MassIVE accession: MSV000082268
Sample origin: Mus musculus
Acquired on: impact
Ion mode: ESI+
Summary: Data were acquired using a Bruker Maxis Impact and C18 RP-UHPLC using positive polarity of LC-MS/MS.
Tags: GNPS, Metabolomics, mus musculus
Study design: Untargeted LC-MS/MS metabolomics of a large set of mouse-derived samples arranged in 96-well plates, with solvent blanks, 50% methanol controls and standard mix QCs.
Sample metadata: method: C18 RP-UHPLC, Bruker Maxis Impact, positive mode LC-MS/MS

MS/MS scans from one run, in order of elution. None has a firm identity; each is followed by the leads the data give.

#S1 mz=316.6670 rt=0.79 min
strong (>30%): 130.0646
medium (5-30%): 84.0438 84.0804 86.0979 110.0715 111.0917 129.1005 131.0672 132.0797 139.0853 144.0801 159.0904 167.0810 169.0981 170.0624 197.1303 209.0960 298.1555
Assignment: Fragments with one fitting formula: 111.0917 C6H11N2+, 84.0804 C5H10N+.

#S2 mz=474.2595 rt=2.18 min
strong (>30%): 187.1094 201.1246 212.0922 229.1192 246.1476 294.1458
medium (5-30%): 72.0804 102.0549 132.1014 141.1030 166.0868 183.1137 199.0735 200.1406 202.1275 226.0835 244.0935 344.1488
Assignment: Fragments with one fitting formula: 141.1030 C7H13N2O+, 102.0549 C4H8NO2+, 72.0804 C4H10N+.

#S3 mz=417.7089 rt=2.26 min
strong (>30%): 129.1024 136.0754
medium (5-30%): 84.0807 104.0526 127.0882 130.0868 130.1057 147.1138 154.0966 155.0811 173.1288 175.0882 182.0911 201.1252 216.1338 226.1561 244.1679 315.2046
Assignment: Fragments with one fitting formula: 130.0868 C6H12NO2+, 84.0807 C5H10N+.
